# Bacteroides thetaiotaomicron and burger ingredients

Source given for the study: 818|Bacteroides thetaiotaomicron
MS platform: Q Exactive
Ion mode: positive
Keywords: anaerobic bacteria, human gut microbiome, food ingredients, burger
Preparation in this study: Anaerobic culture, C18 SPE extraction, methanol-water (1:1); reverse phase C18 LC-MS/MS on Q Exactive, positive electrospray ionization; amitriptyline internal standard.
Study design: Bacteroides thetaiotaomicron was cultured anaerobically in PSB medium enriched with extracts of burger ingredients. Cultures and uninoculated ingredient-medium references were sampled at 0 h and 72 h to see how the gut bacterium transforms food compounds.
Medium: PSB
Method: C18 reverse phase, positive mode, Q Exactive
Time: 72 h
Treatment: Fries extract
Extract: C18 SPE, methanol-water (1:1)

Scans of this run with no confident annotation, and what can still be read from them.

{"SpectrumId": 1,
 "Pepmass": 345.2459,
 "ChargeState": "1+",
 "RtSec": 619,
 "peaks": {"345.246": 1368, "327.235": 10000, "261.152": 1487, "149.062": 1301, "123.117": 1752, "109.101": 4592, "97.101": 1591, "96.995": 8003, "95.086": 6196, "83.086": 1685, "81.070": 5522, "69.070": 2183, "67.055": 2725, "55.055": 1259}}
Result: Losses from the precursor: H2O to 327.235. Tentative formulas, best first: C19H37O3S+ 0.73. Assuming C19H37O3S+: fragments: 327.235 C19H35O2S+, 261.152 C13H25O3S+, 149.062 C6H13O2S+, 123.117 C9H15+, 109.101 C8H13+, 97.101 C7H13+, 96.995 CH5O3S+, 95.086 C7H11+, 83.086 C6H11+, 81.070 C6H9+, 69.070 C5H9+, 67.055 C5H7+, 55.055 C4H7+. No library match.

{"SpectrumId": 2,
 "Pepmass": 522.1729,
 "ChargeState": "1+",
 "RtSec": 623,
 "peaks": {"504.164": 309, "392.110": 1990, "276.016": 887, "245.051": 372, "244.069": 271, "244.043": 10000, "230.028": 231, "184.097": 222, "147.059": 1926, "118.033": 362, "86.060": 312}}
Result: Tentative formulas, best first: C24H32N3O6S2+ 0.20. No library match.

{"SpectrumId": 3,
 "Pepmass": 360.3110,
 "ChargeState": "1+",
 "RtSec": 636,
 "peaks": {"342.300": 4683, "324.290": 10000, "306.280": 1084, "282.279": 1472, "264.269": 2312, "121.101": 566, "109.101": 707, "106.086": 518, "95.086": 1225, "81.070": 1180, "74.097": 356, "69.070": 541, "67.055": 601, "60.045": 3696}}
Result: Likely formula C20H41NO4 ([M+H]+, ion C20H42NO4+). Likely class: Sphingolipids.
Peak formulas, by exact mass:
60.045 = C2H6NO+
67.055 = C5H7+
69.070 = C5H9+
81.070 = C6H9+
95.086 = C7H11+
106.086 = C4H12NO2+
109.101 = C8H13+
121.101 = C9H13+
264.269 = C18H34N+
282.279 = C18H36NO+
306.280 = C20H36NO+
324.290 = C20H38NO2+
342.300 = C20H40NO3+

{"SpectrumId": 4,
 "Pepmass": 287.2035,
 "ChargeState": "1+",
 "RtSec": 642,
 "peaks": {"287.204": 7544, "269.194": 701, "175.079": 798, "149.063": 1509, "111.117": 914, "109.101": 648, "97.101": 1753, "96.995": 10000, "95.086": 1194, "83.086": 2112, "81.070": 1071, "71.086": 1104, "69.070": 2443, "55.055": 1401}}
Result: Fragments with one fitting formula: 111.117 C8H15+, 109.101 C8H13+, 97.101 C7H13+, 95.086 C7H11+, 83.086 C6H11+, 81.070 C6H9+, 71.086 C5H11+, 69.070 C5H9+, 55.055 C4H7+. No confident formula. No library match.

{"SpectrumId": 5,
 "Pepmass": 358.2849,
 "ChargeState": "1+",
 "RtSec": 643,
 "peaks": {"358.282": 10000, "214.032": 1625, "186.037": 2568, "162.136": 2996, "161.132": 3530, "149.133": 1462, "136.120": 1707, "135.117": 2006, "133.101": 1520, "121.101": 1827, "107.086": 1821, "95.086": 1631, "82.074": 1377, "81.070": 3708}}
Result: Fragments with one fitting formula: 161.132 C12H17+, 149.133 C11H17+, 135.117 C10H15+, 133.101 C10H13+, 121.101 C9H13+, 107.086 C8H11+, 95.086 C7H11+, 81.070 C6H9+. No confident formula. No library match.

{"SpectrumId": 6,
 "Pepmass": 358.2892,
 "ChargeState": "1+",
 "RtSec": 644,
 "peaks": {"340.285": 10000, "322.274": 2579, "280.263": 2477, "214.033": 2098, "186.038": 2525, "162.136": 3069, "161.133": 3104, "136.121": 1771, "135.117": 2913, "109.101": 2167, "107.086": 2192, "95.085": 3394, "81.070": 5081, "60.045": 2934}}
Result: Fragments with one fitting formula: 135.117 C10H15+, 109.101 C8H13+, 107.086 C8H11+, 95.085 C7H11+, 81.070 C6H9+, 60.045 C2H6NO+. No confident formula. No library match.

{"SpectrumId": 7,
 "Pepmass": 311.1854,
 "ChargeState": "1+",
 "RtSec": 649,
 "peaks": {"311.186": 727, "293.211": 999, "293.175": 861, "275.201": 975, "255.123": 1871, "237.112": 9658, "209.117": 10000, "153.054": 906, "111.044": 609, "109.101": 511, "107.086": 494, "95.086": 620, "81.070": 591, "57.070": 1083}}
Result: Likely formula C17H26O5 ([M+H]+, ion C17H27O5+).
Peak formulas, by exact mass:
57.070 = C4H9+
81.070 = C6H9+
95.086 = C7H11+
107.086 = C8H11+
109.101 = C8H13+
111.044 = C6H7O2+
153.054 = C8H9O3+
209.117 = C12H17O3+
237.112 = C13H17O4+
255.123 = C13H19O5+
293.175 = C17H25O4+
311.186 = C17H27O5+ precursor

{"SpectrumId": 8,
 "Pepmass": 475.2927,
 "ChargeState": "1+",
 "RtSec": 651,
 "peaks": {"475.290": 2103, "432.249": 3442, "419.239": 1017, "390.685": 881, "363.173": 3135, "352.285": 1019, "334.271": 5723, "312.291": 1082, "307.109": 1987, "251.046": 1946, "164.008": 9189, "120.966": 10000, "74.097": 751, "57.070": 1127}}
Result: The ion is C21H45N2NaO6P+.
Peak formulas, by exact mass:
57.070 = C4H9+
74.097 = C4H12N+
164.008 = C2H8NNaO4P+
312.291 = C19H38NO2+
334.271 = C19H37NNaO2+
432.249 = C19H40NNaO6P+
475.290 = C21H45N2NaO6P+ precursor
